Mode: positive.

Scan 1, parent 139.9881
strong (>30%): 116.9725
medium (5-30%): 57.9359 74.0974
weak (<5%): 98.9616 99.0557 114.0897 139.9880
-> Likely inorganic or metal-containing ion. A better scan would help confirm this. Confidence 0.78. RT 5.8 min.

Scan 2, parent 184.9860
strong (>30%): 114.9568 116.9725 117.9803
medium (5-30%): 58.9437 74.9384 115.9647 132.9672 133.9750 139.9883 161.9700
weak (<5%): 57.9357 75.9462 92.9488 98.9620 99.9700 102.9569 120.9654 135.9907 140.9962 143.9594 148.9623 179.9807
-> Likely inorganic or metal-containing ion. Confidence 0.80. RT 5.9 min.

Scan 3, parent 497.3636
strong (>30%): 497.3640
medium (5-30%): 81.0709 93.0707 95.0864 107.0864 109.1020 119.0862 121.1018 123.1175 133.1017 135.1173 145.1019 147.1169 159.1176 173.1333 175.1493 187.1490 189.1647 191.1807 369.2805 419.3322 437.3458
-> Ion formula C32H49O4+; adduct and structure open. Class: Prenol lipids. Confidence 1.00. RT 5.9 min.
Peaks: 81.0709: C6H9+ | 93.0707: C7H9+ | 95.0864: C7H11+ | 107.0864: C8H11+ | 109.1020: C8H13+ | 119.0862: C9H11+ | 123.1175: C9H15+ | 135.1173: C10H15+ | 145.1019: C11H13+ | 147.1169: C11H15+ | 159.1176: C12H15+ | 173.1333: C13H17+ | 175.1493: C13H19+ | 187.1490: C14H19+ | 189.1647: C14H21+ | 191.1807: C14H23+ | 369.2805: C25H37O2+ | 419.3322: C30H43O+ (C2H6O3 lost) | 497.3640: C32H49O4+ (precursor)

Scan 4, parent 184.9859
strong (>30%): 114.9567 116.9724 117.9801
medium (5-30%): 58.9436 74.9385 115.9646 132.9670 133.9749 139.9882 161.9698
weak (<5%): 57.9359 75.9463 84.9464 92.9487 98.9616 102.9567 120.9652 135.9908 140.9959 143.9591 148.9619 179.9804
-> Likely inorganic or metal-containing ion. Confidence 0.80. RT 6.0 min.

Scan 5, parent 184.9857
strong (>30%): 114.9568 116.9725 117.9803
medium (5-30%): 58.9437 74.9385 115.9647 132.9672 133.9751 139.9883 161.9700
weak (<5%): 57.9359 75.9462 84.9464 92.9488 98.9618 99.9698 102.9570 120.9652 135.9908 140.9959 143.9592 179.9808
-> Likely inorganic or metal-containing ion. Confidence 0.80. RT 6.0 min.

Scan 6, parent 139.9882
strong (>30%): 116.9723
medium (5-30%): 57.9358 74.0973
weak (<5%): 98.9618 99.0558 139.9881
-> Likely inorganic or metal-containing ion. A better scan would help confirm this. Confidence 0.78. RT 5.8 min.

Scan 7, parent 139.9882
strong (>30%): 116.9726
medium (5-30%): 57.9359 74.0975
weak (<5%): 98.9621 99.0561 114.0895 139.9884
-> Likely inorganic or metal-containing ion. A better scan would help confirm this. Confidence 0.77. RT 6.0 min.

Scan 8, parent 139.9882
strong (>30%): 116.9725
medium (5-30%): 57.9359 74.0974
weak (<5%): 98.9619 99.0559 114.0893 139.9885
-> Likely inorganic or metal-containing ion. A better scan would help confirm this. Confidence 0.72. RT 5.9 min.

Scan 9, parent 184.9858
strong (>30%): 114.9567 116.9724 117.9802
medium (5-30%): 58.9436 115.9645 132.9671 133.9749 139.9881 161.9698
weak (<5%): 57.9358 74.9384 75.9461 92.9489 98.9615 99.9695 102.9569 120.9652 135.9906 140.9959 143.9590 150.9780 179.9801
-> Likely inorganic or metal-containing ion. Confidence 0.80. RT 5.9 min.

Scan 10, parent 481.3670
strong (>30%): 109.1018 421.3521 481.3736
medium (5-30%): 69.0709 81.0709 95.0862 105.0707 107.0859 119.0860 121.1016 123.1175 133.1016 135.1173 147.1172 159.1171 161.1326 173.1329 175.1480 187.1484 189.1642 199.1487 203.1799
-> Fragments with one fitting formula: 173.1329 C13H17+, 159.1171 C12H15+, 147.1172 C11H15+, 135.1173 C10H15+, 123.1175 C9H15+, 119.0860 C9H11+, 109.1018 C8H13+, 107.0859 C8H11+, 105.0707 C8H9+, 95.0862 C7H11+. Formula: undetermined. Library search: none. RT 6.0 min.

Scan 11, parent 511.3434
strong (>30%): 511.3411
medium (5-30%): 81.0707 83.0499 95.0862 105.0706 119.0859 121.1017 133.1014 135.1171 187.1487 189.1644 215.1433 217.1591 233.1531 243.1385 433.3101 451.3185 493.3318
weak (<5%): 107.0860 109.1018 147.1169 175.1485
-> C32H47O5+; most likely C32H46O5 as [M+H]+. No structure assigned. A better scan would help confirm this. Confidence 0.71. RT 5.8 min.
Peaks: 81.0707: C6H9+ | 83.0499: C5H7O+ | 95.0862: C7H11+ | 105.0706: C8H9+ | 107.0860: C8H11+ | 109.1018: C8H13+ | 119.0859: C9H11+ | 135.1171: C10H15+ | 147.1169: C11H15+ | 175.1485: C13H19+ | 187.1487: C14H19+ | 189.1644: C14H21+ | 215.1433: C15H19O+ | 217.1591: C15H21O+ | 243.1385: C16H19O2+ | 493.3318: C32H45O4+ (H2O lost) | 511.3411: C32H47O5+ (precursor)

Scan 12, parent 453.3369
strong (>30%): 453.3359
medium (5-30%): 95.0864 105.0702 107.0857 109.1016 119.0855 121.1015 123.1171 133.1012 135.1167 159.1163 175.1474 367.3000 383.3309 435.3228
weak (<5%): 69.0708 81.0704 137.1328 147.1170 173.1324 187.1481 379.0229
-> Ion formula C30H45O3+; adduct and structure open. Confidence 1.00. RT 5.8 min.
Candidates, with the chance of each: enoxolone, CC1(C(=O)O)CCC2(C)CCC3(C)C(=CC(=O)C4C5(C)CCC(O)C(C)(C)C5CCC43C)C2C1 as [M+H-H2O]+, p=0.20 | CC(C)C1=C2C3CCC4C5(C)CCC(=O)C(C)(C)C5CCC4(C)C3(C)CCC2(C=O)CC1=O as [M+H]+, p=0.10 | CC(=O)C1CCC2(C)CCC3C(=CC(=O)C4C3(C)CCC3C(C)(C)C(C=O)CCC34C)C2C1 as [M+H]+, p=0.03 | something else, p=0.67
Peaks: 69.0708: C5H9+ | 81.0704: C6H9+ | 95.0864: C7H11+ | 105.0702: C8H9+ | 107.0857: C8H11+ | 109.1016: C8H13+ | 119.0855: C9H11+ | 123.1171: C9H15+ | 135.1167: C10H15+ | 137.1328: C10H17+ | 147.1170: C11H15+ | 173.1324: C13H17+ | 187.1481: C14H19+ | 367.3000: C26H39O+ (C4H6O2 lost) | 453.3359: C30H45O3+ (precursor)

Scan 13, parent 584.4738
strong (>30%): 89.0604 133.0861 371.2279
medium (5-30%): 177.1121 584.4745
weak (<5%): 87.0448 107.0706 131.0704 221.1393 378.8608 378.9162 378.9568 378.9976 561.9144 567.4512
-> [M+NH4]+ of C30H62O9; a weak lead is CCCCCCCCCCCCCCOCCOCCOCCOCCOCCOCCOCCOCCO or something close to it. Class: Organooxygen compounds. Confidence 0.60. RT 6.0 min.
Candidates for C30H62O9 [M+NH4]+, with the chance of each: CCCCCCCCCCCCCCOCCOCCOCCOCCOCCOCCOCCOCCO, p=0.60 | something else, p=0.40
Peaks: 87.0448: C4H7O2+ | 89.0604: C4H9O2+ | 177.1121: C8H17O4+ | 371.2279: C16H35O9+ | 584.4745: C30H66NO9+ (precursor)

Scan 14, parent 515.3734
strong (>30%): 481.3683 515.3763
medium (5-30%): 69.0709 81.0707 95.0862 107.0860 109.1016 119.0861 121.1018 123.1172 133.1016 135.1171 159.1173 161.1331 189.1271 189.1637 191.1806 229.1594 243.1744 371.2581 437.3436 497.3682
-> C32H51O5+; most likely C32H50O5 as [M+H]+. No structure assigned. Class: Prenol lipids. Confidence 0.81. RT 5.8 min.
Peaks: 69.0709: C5H9+ | 81.0707: C6H9+ | 95.0862: C7H11+ | 107.0860: C8H11+ | 109.1016: C8H13+ | 119.0861: C9H11+ | 123.1172: C9H15+ | 135.1171: C10H15+ | 159.1173: C12H15+ | 161.1331: C12H17+ | 189.1637: C14H21+ | 191.1806: C14H23+ | 229.1594: C16H21O+ | 437.3436: C30H45O2+ (C2H6O3 lost) | 515.3763: C32H51O5+ (precursor)

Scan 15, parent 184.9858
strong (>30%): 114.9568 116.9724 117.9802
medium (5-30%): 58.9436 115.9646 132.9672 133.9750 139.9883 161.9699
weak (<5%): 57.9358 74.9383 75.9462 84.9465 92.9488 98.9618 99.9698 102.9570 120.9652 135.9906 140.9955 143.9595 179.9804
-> Likely inorganic or metal-containing ion. Confidence 0.80. RT 5.8 min.

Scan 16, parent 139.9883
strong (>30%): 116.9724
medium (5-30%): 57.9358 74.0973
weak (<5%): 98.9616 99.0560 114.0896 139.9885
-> Likely inorganic or metal-containing ion. A better scan would help confirm this. Confidence 0.66. RT 5.9 min.

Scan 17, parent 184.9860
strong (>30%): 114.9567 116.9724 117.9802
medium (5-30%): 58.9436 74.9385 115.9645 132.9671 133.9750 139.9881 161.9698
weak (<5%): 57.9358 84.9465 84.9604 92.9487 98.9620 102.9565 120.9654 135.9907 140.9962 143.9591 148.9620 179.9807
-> Likely inorganic or metal-containing ion. Confidence 0.80. RT 5.8 min.

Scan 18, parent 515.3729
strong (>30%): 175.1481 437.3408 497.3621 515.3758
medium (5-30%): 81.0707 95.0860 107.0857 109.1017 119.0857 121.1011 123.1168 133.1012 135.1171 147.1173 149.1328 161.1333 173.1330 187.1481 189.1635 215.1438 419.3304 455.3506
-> C32H51O5+; most likely C32H50O5 as [M+H]+. No structure assigned. Class: Prenol lipids. Confidence 0.88. RT 5.9 min.
Peaks: 81.0707: C6H9+ | 95.0860: C7H11+ | 107.0857: C8H11+ | 109.1017: C8H13+ | 119.0857: C9H11+ | 123.1168: C9H15+ | 135.1171: C10H15+ | 147.1173: C11H15+ | 149.1328: C11H17+ | 161.1333: C12H17+ | 173.1330: C13H17+ | 175.1481: C13H19+ | 187.1481: C14H19+ | 215.1438: C15H19O+ | 515.3758: C32H51O5+ (precursor)

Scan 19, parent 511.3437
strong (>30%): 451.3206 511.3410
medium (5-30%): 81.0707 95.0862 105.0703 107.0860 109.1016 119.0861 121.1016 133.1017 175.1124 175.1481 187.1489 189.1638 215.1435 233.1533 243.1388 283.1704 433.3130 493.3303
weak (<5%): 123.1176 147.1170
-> Fragments with one fitting formula: 119.0861 C9H11+, 109.1016 C8H13+, 107.0860 C8H11+, 105.0703 C8H9+, 95.0862 C7H11+, 81.0707 C6H9+. Formula: undetermined. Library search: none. RT 5.9 min.

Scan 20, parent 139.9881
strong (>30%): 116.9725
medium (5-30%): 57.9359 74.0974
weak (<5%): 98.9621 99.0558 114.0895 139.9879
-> Likely inorganic or metal-containing ion. A better scan would help confirm this. Confidence 0.78. RT 6.0 min.

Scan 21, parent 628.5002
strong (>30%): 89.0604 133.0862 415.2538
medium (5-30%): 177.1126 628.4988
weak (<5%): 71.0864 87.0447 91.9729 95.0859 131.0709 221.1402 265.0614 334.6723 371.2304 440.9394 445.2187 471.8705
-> [M+NH4]+ of C32H66O10; a weak lead is CCCCCCCCCCCCCCOCCOCCOCCOCCOCCOCCOCCOCCOCCO or something close to it. Class: Organooxygen compounds. Confidence 0.65. RT 6.0 min.
Candidates for C32H66O10 [M+NH4]+, with the chance of each: CCCCCCCCCCCCCCOCCOCCOCCOCCOCCOCCOCCOCCOCCO, p=0.65 | something else, p=0.35
Peaks: 87.0447: C4H7O2+ | 89.0604: C4H9O2+ | 177.1126: C8H17O4+ | 628.4988: C32H70NO10+ (precursor)

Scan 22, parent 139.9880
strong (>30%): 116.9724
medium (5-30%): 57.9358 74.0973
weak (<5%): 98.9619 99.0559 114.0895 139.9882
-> Likely inorganic or metal-containing ion. A better scan would help confirm this. Confidence 0.78. RT 5.9 min.

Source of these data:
Source: Ficus racemosa
Instrument: Q Exactive
Study design: A toy ecometabolomics dataset of leaf extracts from many tropical plant species, each species sampled once or twice. It was built for a workshop on synthesising plant metabolomics with biodiversity and ecology. There is no treatment contrast.
Method: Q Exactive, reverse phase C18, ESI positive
Material: leaves
Extract: ethyl acetate (100%)
Title: sdiv ecometabolomics toydataset
